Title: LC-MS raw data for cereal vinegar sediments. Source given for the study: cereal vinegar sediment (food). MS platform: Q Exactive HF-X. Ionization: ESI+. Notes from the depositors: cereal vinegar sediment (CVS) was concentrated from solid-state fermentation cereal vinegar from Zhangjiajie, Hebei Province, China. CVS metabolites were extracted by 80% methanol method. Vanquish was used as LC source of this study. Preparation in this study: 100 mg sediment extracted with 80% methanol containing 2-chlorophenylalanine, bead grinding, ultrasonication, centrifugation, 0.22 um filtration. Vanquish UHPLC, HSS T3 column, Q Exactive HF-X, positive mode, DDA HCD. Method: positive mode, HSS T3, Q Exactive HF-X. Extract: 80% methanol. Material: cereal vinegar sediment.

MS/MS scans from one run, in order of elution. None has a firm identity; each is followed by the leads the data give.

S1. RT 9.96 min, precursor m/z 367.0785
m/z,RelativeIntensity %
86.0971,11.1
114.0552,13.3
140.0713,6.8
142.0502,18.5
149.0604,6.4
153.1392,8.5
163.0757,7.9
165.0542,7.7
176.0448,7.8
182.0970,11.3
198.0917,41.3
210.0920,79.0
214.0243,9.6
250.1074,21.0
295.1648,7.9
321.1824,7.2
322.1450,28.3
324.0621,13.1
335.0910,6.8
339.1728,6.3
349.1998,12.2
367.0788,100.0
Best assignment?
Small ions: 153.1392 C9H17N2+, 142.0502 C6H8NO3+, 140.0713 C7H10NO2+, 114.0552 C5H8NO2+, 86.0971 C5H12N+.

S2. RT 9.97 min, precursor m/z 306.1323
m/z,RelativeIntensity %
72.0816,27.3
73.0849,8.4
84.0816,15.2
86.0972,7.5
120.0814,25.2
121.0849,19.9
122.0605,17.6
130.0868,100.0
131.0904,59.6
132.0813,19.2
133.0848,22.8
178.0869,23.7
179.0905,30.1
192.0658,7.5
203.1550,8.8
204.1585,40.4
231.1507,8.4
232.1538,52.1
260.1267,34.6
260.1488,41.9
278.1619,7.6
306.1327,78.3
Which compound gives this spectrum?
Small ions: 132.0813 C9H10N+, 130.0868 C6H12NO2+, 122.0605 C7H8NO+, 120.0814 C8H10N+, 86.0972 C5H12N+, 84.0816 C5H10N+, 72.0816 C4H10N+. Possible markers: 120.0814 (phenylalanine immonium), 84.0816 (lysine or pipecolate immonium).

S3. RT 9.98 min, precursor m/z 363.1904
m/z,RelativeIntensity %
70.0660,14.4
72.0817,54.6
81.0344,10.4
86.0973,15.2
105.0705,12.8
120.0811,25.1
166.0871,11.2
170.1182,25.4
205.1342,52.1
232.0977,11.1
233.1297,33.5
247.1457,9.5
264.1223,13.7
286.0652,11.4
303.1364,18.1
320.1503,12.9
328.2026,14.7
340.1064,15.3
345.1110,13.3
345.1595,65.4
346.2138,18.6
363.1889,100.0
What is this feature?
Small ions: 170.1182 C9H16NO2+, 166.0871 C9H12NO2+, 120.0811 C8H10N+, 105.0705 C8H9+, 86.0973 C5H12N+, 81.0344 C5H5O+, 70.0660 C4H8N+. Possible markers: 120.0811 (phenylalanine immonium), 86.0973 (leucine or isoleucine immonium), 70.0660 (proline immonium).

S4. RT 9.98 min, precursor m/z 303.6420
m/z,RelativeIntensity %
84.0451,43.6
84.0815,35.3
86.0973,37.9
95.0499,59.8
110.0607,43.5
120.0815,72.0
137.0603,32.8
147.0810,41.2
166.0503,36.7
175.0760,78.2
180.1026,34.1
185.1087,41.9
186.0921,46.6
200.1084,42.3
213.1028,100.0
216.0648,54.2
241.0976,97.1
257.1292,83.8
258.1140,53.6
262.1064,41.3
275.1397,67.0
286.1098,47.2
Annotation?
Small ions: 95.0499 C6H7O+, 86.0973 C5H12N+, 84.0815 C5H10N+, 84.0451 C4H6NO+. Possible markers: 86.0973 (leucine or isoleucine immonium), 84.0815 (lysine or pipecolate immonium), 84.0451 (glutamate or glutamine fragment).

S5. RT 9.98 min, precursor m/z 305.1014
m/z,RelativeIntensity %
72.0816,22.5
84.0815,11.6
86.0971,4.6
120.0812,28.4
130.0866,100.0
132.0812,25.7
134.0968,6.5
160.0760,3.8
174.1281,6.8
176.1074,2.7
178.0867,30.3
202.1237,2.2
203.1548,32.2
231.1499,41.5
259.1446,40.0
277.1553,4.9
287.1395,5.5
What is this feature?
Small ions: 134.0968 C9H12N+, 132.0812 C9H10N+, 130.0866 C6H12NO2+, 120.0812 C8H10N+, 84.0815 C5H10N+, 72.0816 C4H10N+. Possible markers: 120.0812 (phenylalanine immonium).

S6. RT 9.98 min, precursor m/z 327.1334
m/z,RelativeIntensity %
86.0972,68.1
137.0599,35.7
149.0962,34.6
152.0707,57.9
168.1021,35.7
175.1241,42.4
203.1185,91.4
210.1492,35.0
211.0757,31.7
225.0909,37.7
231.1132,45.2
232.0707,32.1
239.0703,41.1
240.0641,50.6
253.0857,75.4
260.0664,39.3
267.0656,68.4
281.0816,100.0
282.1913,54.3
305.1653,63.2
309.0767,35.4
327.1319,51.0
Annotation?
Small ions: 86.0972 C5H12N+. Possible markers: 86.0972 (leucine or isoleucine immonium).

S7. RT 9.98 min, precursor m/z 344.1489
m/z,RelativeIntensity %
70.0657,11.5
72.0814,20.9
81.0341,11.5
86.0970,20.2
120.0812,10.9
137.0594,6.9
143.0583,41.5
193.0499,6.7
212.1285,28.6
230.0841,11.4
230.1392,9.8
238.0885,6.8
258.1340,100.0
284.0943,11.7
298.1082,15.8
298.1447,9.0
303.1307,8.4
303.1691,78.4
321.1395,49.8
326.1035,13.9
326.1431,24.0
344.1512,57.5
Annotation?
Ion formula probably C19H22NO5+. This ion alone may not settle the call.

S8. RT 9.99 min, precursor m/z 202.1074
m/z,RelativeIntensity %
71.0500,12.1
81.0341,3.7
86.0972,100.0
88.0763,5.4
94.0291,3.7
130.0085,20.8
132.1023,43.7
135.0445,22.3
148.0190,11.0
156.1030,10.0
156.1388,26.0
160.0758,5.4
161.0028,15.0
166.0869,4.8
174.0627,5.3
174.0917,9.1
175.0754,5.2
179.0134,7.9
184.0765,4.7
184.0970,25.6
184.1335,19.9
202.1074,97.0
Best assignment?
Likely formula C9H15NO4 ([M+H]+, ion C9H16NO4+). Class: Carboxylic acids and derivatives.
Assigned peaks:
m/z 71.0500 C4H7O+
m/z 86.0972 C5H12N+
m/z 88.0763 C4H10NO+
m/z 132.1023 C6H14NO2+ (C3H2O2 lost)
m/z 135.0445 C8H7O2+ (CH9NO2 lost)
m/z 156.1030 C8H14NO2+ (CH2O2 lost)
m/z 166.0869 C9H12NO2+ (2 H2O lost)
m/z 184.0970 C9H14NO3+ (H2O lost)
m/z 202.1074 C9H16NO4+ precursor

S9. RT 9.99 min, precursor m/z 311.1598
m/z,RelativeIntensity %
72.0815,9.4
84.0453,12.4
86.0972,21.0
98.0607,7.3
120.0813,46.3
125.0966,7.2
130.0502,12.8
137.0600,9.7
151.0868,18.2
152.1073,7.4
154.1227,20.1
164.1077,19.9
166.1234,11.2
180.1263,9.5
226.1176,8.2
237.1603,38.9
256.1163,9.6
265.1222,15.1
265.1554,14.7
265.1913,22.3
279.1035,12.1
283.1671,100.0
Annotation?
Candidate ion formulas, none certain: C15H23N2O5+, score 0.87. The first would be C15H22N2O5 as [M+H]+. Assuming C15H23N2O5+: fragments: 283.1671 C14H23N2O4+, 265.1554 C14H21N2O3+, 237.1603 C13H21N2O2+, 166.1234 C10H16NO+, 164.1077 C10H14NO+, 154.1227 C9H16NO+, 152.1073 C9H14NO+, 151.0868 C8H11N2O+, 137.0600 C8H9O2+, 130.0502 C5H8NO3+, 125.0966 C8H13O+, 120.0813 C8H10N+, 98.0607 C5H8NO+, 86.0972 C5H12N+, 84.0453 C4H6NO+, 72.0815 C4H10N+. Mass differences fit CO to 283.1671, CH2O2 to 265.1554, C2H2O3 to 237.1603.

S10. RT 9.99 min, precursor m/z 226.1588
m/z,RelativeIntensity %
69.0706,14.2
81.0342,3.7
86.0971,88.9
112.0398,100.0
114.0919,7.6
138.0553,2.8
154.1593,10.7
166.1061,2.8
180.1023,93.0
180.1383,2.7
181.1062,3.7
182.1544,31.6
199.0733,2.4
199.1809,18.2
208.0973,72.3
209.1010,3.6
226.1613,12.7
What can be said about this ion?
Small ions: 86.0971 C5H12N+, 69.0706 C5H9+. Possible markers: 86.0971 (leucine or isoleucine immonium).

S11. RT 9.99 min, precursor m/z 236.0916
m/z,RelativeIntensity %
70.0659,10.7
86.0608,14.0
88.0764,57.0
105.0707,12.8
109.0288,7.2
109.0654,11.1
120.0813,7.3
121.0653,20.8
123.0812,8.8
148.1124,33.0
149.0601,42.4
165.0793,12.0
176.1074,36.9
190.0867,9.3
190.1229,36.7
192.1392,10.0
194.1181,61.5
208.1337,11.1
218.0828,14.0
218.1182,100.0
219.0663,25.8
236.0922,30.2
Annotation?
Ion formula probably C12H14NO4+.
Assigned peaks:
m/z 70.0659 C4H8N+
m/z 86.0608 C4H8NO+
m/z 88.0764 C4H10NO+
m/z 105.0707 C8H9+
m/z 109.0288 C6H5O2+
m/z 109.0654 C7H9O+
m/z 120.0813 C8H10N+
m/z 121.0653 C8H9O+
m/z 123.0812 C8H11O+
m/z 148.1124 C10H14N+ (C2O4 lost)
m/z 149.0601 C9H9O2+ (C3H5NO2 lost)
m/z 165.0793 C9H11NO2+•
m/z 190.0867 C11H12NO2+ (CH2O2 lost)
m/z 218.0828 C12H12NO3+ (H2O lost)
m/z 219.0663 C12H11O4+ (NH3 lost)
m/z 236.0922 C12H14NO4+ precursor

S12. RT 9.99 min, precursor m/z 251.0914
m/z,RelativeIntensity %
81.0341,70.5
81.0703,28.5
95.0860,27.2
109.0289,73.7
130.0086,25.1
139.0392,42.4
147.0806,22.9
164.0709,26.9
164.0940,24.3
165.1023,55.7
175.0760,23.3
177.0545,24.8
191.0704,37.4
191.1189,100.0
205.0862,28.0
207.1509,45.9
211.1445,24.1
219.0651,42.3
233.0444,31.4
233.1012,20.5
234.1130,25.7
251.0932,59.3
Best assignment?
Mass differences fit CH2O2 to 205.0862, C2H4O2 to 191.0704. Small ions: 164.0940 C7H10N5+, 139.0392 C7H7O3+, 109.0289 C6H5O2+, 95.0860 C7H11+, 81.0703 C6H9+, 81.0341 C5H5O+.

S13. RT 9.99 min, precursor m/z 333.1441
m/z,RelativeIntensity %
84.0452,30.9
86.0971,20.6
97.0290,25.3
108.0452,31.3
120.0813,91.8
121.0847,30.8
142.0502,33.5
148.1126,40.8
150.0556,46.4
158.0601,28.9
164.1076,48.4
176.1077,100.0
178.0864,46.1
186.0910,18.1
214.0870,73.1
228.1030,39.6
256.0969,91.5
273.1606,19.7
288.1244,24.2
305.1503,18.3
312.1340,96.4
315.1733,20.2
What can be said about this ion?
Ion formula probably C17H21N2O5+.
Assigned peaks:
m/z 84.0452 C4H6NO+
m/z 86.0971 C5H12N+
m/z 97.0290 C5H5O2+
m/z 108.0452 C6H6NO+
m/z 120.0813 C8H10N+
m/z 142.0502 C6H8NO3+
m/z 148.1126 C10H14N+
m/z 150.0556 C8H8NO2+
m/z 158.0601 C10H8NO+
m/z 164.1076 C10H14NO+
m/z 176.1077 C11H14NO+
m/z 178.0864 C10H12NO2+
m/z 214.0870 C13H12NO2+
m/z 228.1030 C14H14NO2+
m/z 288.1244 C16H18NO4+ (CH3NO lost)
m/z 305.1503 C16H21N2O4+ (CO lost)

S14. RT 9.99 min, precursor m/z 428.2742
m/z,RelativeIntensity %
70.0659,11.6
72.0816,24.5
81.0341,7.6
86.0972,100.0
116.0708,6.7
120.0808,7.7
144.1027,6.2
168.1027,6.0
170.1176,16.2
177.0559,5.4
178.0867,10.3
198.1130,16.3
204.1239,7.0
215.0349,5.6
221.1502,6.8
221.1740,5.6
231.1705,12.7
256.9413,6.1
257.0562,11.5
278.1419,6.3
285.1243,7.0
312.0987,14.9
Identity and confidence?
Small ions: 144.1027 C7H14NO2+, 120.0808 C8H10N+, 116.0708 C5H10NO2+, 86.0972 C5H12N+, 81.0341 C5H5O+, 72.0816 C4H10N+, 70.0659 C4H8N+. Possible markers: 86.0972 (leucine or isoleucine immonium).

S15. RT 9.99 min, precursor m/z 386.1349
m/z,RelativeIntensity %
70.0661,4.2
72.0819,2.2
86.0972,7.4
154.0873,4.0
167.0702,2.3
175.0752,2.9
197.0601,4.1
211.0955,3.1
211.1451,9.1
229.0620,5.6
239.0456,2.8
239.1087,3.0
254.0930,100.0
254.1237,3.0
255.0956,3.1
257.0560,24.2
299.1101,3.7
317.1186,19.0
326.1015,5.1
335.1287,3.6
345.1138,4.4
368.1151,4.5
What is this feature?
Ion formula probably C19H20N3O6+.
Assigned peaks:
m/z 70.0661 C4H8N+
m/z 86.0972 C5H12N+
m/z 197.0601 C13H9O2+
m/z 229.0620 C12H9N2O3+
m/z 254.0930 C14H12N3O2+
m/z 257.0560 C13H9N2O4+

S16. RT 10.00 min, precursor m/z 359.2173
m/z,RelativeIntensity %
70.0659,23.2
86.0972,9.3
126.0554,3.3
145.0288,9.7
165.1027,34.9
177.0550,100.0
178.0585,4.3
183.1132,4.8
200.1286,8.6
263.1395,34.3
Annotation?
Ion formula probably C17H31N2O6+. This ion alone may not settle the call.
Assigned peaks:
m/z 70.0659 C4H8N+
m/z 86.0972 C5H12N+
m/z 145.0288 C9H5O2+
m/z 165.1027 C9H13N2O+
m/z 177.0550 C10H9O3+
m/z 183.1132 C9H15N2O2+
m/z 200.1286 C10H18NO3+
m/z 263.1395 C14H19N2O3+ (C3H12O3 lost)

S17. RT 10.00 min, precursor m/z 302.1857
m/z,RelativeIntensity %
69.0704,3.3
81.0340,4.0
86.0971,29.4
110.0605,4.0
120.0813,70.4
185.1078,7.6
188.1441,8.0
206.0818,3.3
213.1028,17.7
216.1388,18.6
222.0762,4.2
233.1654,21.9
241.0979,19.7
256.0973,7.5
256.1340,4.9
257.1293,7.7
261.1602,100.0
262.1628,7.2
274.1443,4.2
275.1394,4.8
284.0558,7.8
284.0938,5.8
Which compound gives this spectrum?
Ion formula probably C17H24N3O2+.
Assigned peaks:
m/z 86.0971 C5H12N+
m/z 120.0813 C8H10N+
m/z 185.1078 C12H13N2+
m/z 188.1441 C13H18N+
m/z 213.1028 C13H13N2O+ (C4H11NO lost)
m/z 216.1388 C14H18NO+ (C3H6N2O lost)
m/z 233.1654 C14H21N2O+ (C3H3NO lost)
m/z 256.1340 C16H18NO2+ (CH6N2 lost)
m/z 257.1293 C15H17N2O2+ (C2H7N lost)
m/z 261.1602 C15H21N2O2+ (C2H3N lost)

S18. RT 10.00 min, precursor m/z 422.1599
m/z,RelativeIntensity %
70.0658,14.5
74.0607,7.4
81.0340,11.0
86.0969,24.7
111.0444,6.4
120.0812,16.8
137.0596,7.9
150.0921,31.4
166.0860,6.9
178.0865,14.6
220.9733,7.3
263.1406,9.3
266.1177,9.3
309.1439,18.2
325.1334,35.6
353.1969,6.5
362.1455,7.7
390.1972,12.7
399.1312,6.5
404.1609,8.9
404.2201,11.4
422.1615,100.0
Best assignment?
Small ions: 150.0921 C9H12NO+, 120.0812 C8H10N+, 111.0444 C6H7O2+, 86.0969 C5H12N+, 81.0340 C5H5O+, 74.0607 C3H8NO+, 70.0658 C4H8N+. Possible markers: 120.0812 (phenylalanine immonium), 86.0969 (leucine or isoleucine immonium), 70.0658 (proline immonium).

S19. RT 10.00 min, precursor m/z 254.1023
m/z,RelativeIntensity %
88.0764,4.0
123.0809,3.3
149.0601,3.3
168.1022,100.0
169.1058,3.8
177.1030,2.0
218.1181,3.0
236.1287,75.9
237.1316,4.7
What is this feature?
Ion formula probably C12H16NO5+. This ion alone may not settle the call.
Assigned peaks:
m/z 88.0764 C4H10NO+
m/z 168.1022 C9H14NO2+ (C3H2O3 lost)

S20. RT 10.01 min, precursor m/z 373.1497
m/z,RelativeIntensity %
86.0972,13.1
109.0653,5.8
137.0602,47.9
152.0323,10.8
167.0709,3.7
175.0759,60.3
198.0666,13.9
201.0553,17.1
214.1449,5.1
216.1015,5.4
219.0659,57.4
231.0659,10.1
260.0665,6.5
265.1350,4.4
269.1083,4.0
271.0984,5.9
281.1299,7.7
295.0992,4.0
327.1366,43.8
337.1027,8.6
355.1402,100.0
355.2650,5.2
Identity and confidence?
Mass differences fit H2O to 355.1402. Small ions: 109.0653 C7H9O+, 86.0972 C5H12N+.

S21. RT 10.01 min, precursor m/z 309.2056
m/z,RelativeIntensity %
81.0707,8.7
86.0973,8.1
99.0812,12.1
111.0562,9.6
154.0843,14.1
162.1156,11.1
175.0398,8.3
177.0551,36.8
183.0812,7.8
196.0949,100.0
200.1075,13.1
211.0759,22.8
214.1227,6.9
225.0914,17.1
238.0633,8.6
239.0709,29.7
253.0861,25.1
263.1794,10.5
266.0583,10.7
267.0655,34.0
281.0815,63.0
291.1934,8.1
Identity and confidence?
Ion formula probably C18H29O4+. Much of the strong signal is not assigned to this ion.

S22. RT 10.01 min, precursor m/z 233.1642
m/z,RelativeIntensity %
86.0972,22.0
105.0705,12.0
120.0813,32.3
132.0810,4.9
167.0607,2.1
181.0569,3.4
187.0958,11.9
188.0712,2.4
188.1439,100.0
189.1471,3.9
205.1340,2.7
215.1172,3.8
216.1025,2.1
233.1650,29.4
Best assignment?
Ion formula probably C14H21N2O+.
Assigned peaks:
m/z 86.0972 C5H12N+
m/z 105.0705 C8H9+
m/z 120.0813 C8H10N+
m/z 132.0810 C9H10N+
m/z 188.1439 C13H18N+ (CH3NO lost)
m/z 233.1650 C14H21N2O+ precursor
